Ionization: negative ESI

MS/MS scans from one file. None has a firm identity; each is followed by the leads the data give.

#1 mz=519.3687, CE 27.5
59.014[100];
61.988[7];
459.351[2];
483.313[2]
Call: Ion formula probably C31H51O6-.
Peaks: 59.014 C2H3O2-

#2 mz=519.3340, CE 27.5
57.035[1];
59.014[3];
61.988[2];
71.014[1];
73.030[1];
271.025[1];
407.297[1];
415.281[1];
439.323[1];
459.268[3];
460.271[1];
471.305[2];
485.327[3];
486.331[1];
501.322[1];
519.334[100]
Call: Low-mass fragments fit 73.030 C3H5O2-, 71.014 C3H3O2-, 59.014 C2H3O2-, 57.035 C3H5O-.

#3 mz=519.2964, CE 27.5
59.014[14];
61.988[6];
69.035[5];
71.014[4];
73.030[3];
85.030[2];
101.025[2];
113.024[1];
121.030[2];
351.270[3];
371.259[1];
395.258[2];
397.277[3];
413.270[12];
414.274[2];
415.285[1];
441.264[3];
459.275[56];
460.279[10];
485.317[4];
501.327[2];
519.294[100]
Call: Precursor loses C2H4O2 to 459.275. Low-mass fragments fit 73.030 C3H5O2-, 71.014 C3H3O2-, 69.035 C4H5O-, 59.014 C2H3O2-.

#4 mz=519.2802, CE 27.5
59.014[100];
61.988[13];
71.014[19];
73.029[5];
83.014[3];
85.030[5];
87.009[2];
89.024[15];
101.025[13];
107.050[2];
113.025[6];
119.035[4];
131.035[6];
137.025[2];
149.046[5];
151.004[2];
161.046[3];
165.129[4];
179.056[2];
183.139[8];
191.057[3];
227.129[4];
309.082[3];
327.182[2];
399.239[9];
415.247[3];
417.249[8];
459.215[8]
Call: Ion formula probably C25H43O11-.
Peaks: 59.014 C2H3O2- | 71.014 C3H3O2- | 73.029 C3H5O2- | 85.030 C4H5O2- | 89.024 C3H5O3- | 101.025 C4H5O3- | 113.025 C5H5O3- | 131.035 C5H7O4- | 149.046 C5H9O5- | 183.139 C11H19O2- | 227.129 C12H19O4- | 399.239 C21H35O7- | 417.249 C21H37O8-

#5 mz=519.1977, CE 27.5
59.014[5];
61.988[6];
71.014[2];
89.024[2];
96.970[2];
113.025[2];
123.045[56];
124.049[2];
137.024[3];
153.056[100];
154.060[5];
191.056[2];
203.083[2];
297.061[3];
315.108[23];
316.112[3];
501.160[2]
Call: Formula candidates: C25H31N2O10-, score 0.60. Top candidate: [M-H]- of C25H32N2O10. Under C25H31N2O10-: fragments: 315.108 C14H19O8-, 153.056 C8H9O3-, 123.045 C7H7O2-, 59.014 C2H3O2-.

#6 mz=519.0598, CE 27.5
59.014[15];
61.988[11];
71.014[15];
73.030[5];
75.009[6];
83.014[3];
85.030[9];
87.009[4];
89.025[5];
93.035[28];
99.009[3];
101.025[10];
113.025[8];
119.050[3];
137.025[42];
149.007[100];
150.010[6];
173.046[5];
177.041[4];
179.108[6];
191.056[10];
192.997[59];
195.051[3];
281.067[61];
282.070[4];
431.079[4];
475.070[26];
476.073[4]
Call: Precursor loses CO2 to 475.070. Low-mass fragments fit 113.025 C5H5O3-, 101.025 C4H5O3-, 93.035 C6H5O-, 85.030 C4H5O2-, 75.009 C2H3O3-, 71.014 C3H3O2-, 59.014 C2H3O2-.

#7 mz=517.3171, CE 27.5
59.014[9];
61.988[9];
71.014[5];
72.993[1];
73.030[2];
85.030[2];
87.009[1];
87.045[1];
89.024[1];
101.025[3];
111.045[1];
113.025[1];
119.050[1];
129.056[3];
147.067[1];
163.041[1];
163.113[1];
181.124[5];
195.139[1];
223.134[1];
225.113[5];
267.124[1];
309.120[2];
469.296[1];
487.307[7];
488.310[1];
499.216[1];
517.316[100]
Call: Precursor loses CH2O to 487.307. Low-mass fragments fit 163.113 C11H15O-, 129.056 C6H9O3-, 113.025 C5H5O3-, 111.045 C6H7O2-, 101.025 C4H5O3-, 89.024 C3H5O3-, 87.045 C4H7O2-, 87.009 C3H3O3-, 85.030 C4H5O2-, 73.030 C3H5O2-, 72.993 C2HO3-, 71.014 C3H3O2-, 59.014 C2H3O2-.

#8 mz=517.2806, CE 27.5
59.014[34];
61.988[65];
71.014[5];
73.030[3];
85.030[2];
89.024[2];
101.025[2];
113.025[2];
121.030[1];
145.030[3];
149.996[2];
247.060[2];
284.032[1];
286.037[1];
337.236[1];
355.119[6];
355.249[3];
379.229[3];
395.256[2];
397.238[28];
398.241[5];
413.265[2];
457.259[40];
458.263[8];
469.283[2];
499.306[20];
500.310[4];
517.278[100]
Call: Precursor loses C2H4O2 to 457.259. Low-mass fragments fit 71.014 C3H3O2-, 59.014 C2H3O2-.
